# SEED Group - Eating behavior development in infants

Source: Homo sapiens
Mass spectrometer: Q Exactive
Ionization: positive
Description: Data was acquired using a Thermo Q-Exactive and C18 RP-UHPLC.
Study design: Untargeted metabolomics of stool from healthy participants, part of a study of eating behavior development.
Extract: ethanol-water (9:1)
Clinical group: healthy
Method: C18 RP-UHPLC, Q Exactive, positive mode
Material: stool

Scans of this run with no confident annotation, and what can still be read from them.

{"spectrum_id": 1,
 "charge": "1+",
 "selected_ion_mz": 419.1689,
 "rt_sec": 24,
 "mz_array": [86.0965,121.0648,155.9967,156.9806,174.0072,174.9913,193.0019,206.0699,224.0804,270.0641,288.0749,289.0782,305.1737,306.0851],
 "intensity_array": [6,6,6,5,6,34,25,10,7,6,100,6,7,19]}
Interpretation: Small ions: 121.0648 C8H9O+, 86.0965 C5H12N+.

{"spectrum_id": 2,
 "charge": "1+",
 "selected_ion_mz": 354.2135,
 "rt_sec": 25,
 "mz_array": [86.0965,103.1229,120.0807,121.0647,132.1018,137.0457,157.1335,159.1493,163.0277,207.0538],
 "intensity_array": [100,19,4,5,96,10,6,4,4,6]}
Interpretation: Formula candidates: C16H28N5O4+ (76% of fragment height). Small ions: 157.1335 C8H17N2O+, 137.0457 C5H5N4O+, 132.1018 C6H14NO2+, 121.0647 C8H9O+, 103.1229 C5H15N2+, 86.0965 C5H12N+. Commonly read as 86.0965 (leucine or isoleucine immonium), though other structures fit.

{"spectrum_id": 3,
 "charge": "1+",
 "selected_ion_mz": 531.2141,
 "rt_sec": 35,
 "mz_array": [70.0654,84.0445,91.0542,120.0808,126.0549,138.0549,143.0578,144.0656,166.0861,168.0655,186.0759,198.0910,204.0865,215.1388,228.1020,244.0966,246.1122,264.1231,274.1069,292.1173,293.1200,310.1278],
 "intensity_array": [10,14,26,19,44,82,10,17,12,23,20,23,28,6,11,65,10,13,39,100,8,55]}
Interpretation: Small ions: 168.0655 C8H10NO3+, 144.0656 C6H10NO3+, 138.0549 C7H8NO2+, 126.0549 C6H8NO2+, 120.0808 C8H10N+, 91.0542 C7H7+, 84.0445 C4H6NO+, 70.0654 C4H8N+. Commonly read as 120.0808 (phenylalanine immonium), 91.0542 (benzyl or tropylium), though other structures fit.

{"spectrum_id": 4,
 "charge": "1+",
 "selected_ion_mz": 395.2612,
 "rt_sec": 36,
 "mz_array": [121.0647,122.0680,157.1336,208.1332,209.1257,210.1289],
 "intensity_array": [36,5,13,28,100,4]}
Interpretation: Tentative composition C18H36N4NaO4+. Another ion of the same compound would help confirm this. Estimated probability 0.74.
Peak assignments: 121.0647 = C8H9O+; 157.1336 = C8H17N2O+; 208.1332 = C12H18NO2+; 209.1257 = C9H18N2NaO2+

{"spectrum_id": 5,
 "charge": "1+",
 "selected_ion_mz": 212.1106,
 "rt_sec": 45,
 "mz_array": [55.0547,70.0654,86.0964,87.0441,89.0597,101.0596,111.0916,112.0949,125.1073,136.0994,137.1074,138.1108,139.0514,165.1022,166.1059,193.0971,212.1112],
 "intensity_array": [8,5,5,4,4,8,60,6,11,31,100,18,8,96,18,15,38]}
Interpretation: C10H15N2O3+; most likely C10H14N2O3 as [M+H]+. No structure assigned. What was isolated is the M+1 isotope of that ion. Estimated probability 0.71.

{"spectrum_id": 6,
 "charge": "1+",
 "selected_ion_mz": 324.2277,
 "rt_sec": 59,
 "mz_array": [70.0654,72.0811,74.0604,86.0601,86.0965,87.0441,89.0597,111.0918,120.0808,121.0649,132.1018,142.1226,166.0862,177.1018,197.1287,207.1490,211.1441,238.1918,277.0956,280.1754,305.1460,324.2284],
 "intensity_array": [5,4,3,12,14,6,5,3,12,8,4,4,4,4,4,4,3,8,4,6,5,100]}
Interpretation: Tentative composition C17H30N3O3+. This spectrum alone may not be enough to confirm it. Estimated probability 0.60.
Chance of each structure for C17H29N3O3 [M+H]+: COc1cc(CCC(=O)NCCCNCCCCN)ccc1O (in silico), p=0.10; not listed, p=0.90
Peak assignments: 70.0654 = C4H8N+; 72.0811 = C4H10N+; 74.0604 = C3H8NO+; 86.0601 = C4H8NO+; 86.0965 = C5H12N+; 87.0441 = C4H7O2+; 111.0918 = C6H11N2+; 120.0808 = C8H10N+; 121.0649 = C8H9O+; 132.1018 = C6H14NO2+; 142.1226 = C8H16NO+; 166.0862 = C9H12NO2+; 177.1018 = C10H13N2O+; 197.1287 = C10H17N2O2+; 207.1490 = C12H19N2O+; 211.1441 = C11H19N2O2+; 238.1918 = C13H24N3O+ (C4H6O2 lost); 324.2284 = precursor

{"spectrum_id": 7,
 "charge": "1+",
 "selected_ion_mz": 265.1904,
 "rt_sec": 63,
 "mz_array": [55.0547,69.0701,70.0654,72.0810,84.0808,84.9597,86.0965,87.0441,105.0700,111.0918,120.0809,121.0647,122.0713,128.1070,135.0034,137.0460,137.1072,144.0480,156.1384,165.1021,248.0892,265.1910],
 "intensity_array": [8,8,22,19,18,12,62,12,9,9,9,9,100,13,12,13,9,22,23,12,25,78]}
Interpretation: Small ions: 165.1021 C9H13N2O+, 156.1384 C9H18NO+, 137.1072 C8H13N2+, 128.1070 C7H14NO+, 121.0647 C8H9O+, 120.0809 C8H10N+, 111.0918 C6H11N2+, 105.0700 C8H9+, 87.0441 C4H7O2+, 86.0965 C5H12N+, 84.0808 C5H10N+, 72.0810 C4H10N+, 70.0654 C4H8N+, 69.0701 C5H9+, 55.0547 C4H7+. Commonly read as 86.0965 (leucine or isoleucine immonium), 84.0808 (lysine or pipecolate immonium), 70.0654 (proline immonium), though other structures fit.

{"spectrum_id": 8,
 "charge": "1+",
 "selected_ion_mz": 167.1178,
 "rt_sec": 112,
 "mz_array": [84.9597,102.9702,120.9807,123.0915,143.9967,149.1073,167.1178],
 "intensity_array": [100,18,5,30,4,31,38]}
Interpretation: Tentative composition C9H15N2O+. Possibly formed in the source. Some main peaks are unassigned, so the spectrum may be mixed.
